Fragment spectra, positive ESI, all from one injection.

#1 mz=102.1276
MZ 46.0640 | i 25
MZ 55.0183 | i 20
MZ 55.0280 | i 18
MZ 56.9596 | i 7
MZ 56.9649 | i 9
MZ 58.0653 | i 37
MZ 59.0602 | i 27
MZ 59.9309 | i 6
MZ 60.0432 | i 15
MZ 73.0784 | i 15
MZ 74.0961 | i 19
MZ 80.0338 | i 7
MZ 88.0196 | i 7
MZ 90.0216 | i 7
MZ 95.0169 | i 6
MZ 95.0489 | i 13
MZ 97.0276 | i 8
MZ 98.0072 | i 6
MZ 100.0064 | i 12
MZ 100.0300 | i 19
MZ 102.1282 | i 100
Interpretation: Losses from the precursor: C2H4 to 74.0961, C4H8 to 46.0640. Ion C6H16N+, likely [M+H]+ of C6H15N; structure open. Observed at 8.1 min.

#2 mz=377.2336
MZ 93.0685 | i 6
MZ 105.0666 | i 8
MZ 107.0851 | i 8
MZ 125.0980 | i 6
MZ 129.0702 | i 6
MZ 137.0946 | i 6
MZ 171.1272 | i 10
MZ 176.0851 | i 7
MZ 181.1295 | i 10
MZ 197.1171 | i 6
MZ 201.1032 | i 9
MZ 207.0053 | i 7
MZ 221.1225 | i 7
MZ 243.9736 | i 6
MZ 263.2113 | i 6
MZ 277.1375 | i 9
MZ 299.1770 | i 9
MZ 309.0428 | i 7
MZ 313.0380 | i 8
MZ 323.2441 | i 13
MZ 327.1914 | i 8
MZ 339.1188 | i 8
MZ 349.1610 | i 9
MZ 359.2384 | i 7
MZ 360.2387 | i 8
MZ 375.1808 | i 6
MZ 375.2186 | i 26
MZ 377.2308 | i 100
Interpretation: The ion is C22H33O5+. A better scan would help confirm this. Observed at 8.1 min.

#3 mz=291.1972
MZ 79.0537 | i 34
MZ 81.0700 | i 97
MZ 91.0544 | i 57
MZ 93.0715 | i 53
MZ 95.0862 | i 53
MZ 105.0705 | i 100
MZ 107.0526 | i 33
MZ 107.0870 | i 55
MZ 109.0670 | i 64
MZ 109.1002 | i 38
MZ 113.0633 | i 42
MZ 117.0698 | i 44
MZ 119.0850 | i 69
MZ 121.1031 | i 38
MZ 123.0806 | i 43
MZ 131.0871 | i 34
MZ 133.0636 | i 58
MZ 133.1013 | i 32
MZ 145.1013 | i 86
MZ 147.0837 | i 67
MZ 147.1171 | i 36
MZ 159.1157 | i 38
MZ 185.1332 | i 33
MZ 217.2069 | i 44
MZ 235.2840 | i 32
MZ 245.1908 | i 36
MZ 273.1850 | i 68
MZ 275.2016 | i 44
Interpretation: Losses from the precursor: CH2O2 to 245.1908. Main product ions: 145.1013 C11H13+, 119.0850 C9H11+, 105.0705 C8H9+, 81.0700 C6H9+. The ion is C18H27O3+. Observed at 8.1 min.

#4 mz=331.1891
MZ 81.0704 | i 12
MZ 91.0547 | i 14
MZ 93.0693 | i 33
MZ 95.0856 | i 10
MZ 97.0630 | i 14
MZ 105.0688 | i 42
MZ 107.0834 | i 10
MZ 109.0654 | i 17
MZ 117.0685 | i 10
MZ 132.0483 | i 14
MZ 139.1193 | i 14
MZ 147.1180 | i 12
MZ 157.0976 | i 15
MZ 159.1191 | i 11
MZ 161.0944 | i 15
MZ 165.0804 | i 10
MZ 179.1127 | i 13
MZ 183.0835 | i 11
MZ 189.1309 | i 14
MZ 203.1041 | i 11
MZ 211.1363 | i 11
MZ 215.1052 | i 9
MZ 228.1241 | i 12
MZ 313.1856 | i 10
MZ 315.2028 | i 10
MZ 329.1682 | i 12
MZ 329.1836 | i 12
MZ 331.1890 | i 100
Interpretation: Tentative composition C20H27O4+. A better scan would help confirm this. Observed at 8.1 min.

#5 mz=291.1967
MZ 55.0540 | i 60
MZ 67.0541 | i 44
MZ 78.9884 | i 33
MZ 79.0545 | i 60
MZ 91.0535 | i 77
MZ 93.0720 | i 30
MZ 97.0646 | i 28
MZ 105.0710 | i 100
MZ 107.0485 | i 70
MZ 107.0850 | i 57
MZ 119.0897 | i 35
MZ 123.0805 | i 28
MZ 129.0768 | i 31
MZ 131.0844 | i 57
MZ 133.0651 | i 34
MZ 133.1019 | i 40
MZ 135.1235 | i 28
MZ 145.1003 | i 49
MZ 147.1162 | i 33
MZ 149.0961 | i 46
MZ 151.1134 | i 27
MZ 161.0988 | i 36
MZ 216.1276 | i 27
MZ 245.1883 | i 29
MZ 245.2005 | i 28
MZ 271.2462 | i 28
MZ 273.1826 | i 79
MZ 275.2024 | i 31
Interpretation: The ion is C18H27O3+. A better scan would help confirm this. Observed at 8.1 min.

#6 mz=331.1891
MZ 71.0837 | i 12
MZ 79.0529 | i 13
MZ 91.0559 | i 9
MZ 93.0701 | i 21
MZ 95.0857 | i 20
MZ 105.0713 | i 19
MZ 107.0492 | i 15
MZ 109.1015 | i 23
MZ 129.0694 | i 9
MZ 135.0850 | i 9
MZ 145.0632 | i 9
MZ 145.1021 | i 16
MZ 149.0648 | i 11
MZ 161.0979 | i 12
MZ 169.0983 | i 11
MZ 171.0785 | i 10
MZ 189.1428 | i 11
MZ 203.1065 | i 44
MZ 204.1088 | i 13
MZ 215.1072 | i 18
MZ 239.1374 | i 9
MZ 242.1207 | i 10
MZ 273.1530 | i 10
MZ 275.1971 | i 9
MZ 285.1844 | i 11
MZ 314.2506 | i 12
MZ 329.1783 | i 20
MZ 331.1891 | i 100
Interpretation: Losses from the precursor: CH2O2 to 285.1844. Tentative composition C20H27O4+. A better scan would help confirm this. Observed at 8.2 min.

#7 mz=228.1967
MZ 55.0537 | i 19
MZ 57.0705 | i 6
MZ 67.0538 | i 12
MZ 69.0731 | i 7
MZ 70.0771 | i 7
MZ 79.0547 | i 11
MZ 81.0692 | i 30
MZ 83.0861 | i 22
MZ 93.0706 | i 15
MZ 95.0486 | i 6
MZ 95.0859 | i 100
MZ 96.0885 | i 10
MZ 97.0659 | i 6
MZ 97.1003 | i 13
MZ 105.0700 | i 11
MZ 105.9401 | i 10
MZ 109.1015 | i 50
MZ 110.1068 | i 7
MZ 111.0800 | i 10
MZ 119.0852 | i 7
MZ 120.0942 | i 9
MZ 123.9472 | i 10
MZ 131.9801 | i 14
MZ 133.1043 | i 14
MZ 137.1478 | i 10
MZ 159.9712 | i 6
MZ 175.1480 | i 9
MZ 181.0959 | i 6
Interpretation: Fragments: 109.1015 C8H13+, 95.0859 C7H11+, 83.0861 C6H11+, 81.0692 C6H9+. Tentative composition C13H26NO2+. Observed at 8.2 min.

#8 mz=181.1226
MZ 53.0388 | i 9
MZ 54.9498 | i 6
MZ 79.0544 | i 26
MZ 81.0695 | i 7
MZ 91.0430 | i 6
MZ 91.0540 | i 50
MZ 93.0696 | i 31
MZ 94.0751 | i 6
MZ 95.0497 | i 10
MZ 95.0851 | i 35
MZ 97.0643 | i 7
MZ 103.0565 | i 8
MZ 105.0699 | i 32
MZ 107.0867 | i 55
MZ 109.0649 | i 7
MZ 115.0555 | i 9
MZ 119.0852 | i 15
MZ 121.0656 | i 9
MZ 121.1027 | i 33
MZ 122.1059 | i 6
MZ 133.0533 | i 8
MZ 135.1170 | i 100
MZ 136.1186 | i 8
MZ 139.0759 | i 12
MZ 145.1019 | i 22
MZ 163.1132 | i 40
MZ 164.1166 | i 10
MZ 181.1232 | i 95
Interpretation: Losses from the precursor: H2O to 163.1132, 2 H2O to 145.1019, CH2O2 to 135.1170, C2H4O2 to 121.1027. Peaks explained: 135.1170 C10H15+, 105.0699 C8H9+, 95.0851 C7H11+, 93.0696 C7H9+, 91.0540 C7H7+, 79.0544 C6H7+. [M+H]+ of C11H16O2, probably Dihydroactinidiolide, CC1(C)CCCC2(C)OC(=O)C=C12. Class: Benzofurans. Observed at 8.2 min.
Ranked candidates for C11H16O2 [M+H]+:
  Dihydroactinidiolide, CC1(C)CCCC2(C)OC(=O)C=C12: 0.80
  something else: 0.20

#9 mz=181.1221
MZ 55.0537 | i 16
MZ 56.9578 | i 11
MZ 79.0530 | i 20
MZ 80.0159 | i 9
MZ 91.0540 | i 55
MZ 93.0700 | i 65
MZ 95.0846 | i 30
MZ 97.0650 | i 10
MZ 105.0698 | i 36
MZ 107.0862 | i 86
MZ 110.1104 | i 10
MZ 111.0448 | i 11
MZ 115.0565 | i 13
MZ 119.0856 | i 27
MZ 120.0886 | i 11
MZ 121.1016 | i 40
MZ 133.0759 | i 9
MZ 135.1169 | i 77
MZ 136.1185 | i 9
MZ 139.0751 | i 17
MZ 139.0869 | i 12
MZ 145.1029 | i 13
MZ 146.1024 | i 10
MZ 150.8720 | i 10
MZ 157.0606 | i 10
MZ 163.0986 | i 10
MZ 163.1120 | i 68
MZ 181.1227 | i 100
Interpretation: Losses from the precursor: H2O to 163.1120, C3H6 to 139.0751, CH2O2 to 135.1169, C2H4O2 to 121.1016. [M+H]+ of C11H16O2, probably Dihydroactinidiolide, CC1(C)CCCC2(C)OC(=O)C=C12. Class: Benzofurans. Observed at 8.2 min.
Ranked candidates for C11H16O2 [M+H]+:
  Dihydroactinidiolide, CC1(C)CCCC2(C)OC(=O)C=C12: 0.79
  something else: 0.21

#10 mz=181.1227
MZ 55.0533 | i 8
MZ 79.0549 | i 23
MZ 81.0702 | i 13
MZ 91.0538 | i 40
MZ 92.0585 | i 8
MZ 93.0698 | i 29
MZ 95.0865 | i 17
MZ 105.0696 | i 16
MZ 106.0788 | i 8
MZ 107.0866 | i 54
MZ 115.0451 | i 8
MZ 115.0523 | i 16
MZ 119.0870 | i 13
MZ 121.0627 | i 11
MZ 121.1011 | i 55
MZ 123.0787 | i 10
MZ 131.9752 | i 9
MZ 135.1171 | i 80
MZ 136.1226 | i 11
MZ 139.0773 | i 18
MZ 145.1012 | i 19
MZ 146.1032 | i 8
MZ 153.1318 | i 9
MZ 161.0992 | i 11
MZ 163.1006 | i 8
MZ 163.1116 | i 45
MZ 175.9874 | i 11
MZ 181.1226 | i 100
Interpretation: Losses from the precursor: H2O to 163.1116, 2 H2O to 145.1012, CH2O2 to 135.1171, C2H4O2 to 121.1011. [M+H]+ of C11H16O2, probably Dihydroactinidiolide, CC1(C)CCCC2(C)OC(=O)C=C12. Class: Benzofurans. Observed at 8.2 min.
Ranked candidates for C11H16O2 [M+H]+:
  Dihydroactinidiolide, CC1(C)CCCC2(C)OC(=O)C=C12: 0.79
  something else: 0.21

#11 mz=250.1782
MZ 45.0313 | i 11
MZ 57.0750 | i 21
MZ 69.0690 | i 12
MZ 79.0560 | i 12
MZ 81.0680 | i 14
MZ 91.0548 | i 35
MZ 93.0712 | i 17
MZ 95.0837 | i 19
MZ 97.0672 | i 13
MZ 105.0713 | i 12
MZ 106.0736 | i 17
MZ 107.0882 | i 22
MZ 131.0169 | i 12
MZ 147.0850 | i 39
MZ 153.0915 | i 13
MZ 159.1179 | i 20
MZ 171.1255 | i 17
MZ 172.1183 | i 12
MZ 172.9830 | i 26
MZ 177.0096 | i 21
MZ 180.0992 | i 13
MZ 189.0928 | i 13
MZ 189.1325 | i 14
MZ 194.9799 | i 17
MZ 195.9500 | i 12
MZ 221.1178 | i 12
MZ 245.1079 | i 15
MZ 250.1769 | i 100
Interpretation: The ion is C13H25NNaO2+. This ion alone may not settle the call. Observed at 8.2 min.

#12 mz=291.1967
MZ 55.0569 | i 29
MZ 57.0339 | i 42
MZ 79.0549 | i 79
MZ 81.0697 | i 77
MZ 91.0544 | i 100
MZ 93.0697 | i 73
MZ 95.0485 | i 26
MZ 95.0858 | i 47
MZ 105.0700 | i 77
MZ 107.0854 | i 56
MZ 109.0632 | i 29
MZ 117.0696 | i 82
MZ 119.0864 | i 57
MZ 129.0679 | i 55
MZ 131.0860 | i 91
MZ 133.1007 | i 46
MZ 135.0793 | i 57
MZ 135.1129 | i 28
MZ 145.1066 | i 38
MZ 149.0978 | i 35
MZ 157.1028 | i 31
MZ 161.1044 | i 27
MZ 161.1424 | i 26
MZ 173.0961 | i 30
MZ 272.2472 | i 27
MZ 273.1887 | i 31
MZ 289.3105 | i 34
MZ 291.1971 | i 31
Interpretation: Tentative composition C18H27O3+. A better scan would help confirm this. Observed at 8.2 min.

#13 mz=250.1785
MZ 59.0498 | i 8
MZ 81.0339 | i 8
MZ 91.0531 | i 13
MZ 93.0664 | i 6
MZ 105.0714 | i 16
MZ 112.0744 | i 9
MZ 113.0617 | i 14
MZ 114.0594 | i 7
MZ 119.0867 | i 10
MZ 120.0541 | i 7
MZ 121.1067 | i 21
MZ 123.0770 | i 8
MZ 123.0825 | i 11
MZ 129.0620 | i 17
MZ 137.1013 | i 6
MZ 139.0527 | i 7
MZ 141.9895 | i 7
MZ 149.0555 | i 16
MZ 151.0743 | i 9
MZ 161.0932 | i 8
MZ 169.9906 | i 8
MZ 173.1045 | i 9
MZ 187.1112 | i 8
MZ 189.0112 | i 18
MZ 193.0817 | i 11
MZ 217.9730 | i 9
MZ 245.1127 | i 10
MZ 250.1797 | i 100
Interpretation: Fragments with one fitting formula: 59.0498 C3H7O+. No formula scored well. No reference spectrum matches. Observed at 8.2 min.

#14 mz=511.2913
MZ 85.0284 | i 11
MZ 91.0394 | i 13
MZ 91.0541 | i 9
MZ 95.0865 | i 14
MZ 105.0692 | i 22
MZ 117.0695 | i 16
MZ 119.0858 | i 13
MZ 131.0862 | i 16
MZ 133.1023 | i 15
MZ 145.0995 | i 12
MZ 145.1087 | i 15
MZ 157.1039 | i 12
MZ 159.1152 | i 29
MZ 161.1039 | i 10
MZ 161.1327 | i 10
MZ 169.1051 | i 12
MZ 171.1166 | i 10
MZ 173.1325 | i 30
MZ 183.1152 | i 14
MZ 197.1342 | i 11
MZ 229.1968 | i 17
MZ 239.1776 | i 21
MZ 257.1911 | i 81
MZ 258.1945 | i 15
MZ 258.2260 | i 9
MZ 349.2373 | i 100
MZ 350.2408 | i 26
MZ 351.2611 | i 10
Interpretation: Fragments with one fitting formula: 173.1325 C13H17+, 145.1087 C5H13N4O+, 131.0862 C10H11+, 119.0858 C9H11+, 117.0695 C9H9+. No formula scored well. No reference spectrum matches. Observed at 8.2 min.

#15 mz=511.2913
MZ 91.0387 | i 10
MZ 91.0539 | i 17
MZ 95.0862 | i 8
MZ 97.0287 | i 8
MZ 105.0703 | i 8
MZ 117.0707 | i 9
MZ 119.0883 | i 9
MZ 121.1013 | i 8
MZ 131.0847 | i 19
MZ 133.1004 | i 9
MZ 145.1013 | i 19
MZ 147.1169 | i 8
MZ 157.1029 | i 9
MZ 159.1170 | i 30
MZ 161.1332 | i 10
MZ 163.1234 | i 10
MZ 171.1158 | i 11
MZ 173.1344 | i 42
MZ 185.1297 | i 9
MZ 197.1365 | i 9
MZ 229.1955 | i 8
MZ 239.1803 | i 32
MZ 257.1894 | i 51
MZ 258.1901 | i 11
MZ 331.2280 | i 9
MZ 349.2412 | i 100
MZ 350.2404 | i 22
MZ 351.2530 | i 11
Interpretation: Fragments with one fitting formula: 163.1234 C10H15N2+, 161.1332 C12H17+, 159.1170 C12H15+, 145.1013 C11H13+, 91.0539 C7H7+. No formula scored well. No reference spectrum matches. Observed at 8.3 min.

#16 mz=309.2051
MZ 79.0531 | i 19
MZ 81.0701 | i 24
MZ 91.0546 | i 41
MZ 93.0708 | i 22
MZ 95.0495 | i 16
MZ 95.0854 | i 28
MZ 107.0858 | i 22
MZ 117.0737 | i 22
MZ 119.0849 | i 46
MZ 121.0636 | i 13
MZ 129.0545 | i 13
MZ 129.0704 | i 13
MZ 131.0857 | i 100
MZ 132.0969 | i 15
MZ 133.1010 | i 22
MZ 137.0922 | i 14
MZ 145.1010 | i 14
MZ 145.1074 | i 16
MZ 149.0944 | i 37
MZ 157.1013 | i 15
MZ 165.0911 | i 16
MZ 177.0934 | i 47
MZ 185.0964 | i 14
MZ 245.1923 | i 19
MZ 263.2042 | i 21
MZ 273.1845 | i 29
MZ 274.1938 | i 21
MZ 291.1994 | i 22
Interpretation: Losses from the precursor: 2 H2O to 273.1845. Tentative composition C18H29O4+. Observed at 8.3 min.

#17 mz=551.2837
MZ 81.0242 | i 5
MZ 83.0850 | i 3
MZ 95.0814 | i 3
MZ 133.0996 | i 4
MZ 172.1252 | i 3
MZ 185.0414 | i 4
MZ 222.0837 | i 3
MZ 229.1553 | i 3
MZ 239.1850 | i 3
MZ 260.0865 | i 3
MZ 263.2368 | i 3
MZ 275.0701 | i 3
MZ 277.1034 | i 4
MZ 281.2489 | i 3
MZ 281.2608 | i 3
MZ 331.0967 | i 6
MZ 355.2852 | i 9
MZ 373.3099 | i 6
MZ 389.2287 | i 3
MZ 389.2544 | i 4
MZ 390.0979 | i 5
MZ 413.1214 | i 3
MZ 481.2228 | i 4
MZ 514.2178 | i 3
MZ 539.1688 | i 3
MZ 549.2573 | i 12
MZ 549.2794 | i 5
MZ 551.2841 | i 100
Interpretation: Fragments with one fitting formula: 83.0850 C6H11+. No formula scored well. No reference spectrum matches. Observed at 8.3 min.

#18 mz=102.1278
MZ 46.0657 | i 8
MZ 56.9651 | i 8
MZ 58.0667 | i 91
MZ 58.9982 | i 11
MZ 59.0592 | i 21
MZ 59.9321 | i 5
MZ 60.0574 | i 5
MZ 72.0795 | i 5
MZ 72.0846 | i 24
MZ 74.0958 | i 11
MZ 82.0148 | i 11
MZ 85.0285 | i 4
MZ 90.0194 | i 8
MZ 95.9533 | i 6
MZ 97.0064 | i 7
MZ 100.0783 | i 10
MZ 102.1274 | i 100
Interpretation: Losses from the precursor: C2H4 to 74.0958. The ion is C6H16N+. A better scan would help confirm this. Much of the strong signal is not assigned to this ion. Observed at 8.3 min.

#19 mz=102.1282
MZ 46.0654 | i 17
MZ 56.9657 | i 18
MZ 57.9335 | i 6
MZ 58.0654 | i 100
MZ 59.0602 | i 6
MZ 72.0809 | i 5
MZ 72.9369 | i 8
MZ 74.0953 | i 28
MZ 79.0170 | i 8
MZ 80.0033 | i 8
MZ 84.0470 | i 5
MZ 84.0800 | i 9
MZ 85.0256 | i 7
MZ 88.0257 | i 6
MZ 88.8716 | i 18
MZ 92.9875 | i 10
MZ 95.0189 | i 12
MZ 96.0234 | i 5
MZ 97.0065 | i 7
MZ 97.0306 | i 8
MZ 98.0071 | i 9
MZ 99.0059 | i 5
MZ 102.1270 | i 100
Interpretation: Losses from the precursor: C4H8 to 46.0654. Tentatively Triethylamine, CCN(CC)CC (C6H15N, [M+H]+). Class: Organonitrogen compounds. A better scan would help confirm this. Observed at 8.3 min.
Ranked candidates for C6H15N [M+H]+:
  Triethylamine, CCN(CC)CC: 0.63
  something else: 0.37

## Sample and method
Organism: Dictyotales
Instrument: UHPLC-ESI-MS qTof
Preparation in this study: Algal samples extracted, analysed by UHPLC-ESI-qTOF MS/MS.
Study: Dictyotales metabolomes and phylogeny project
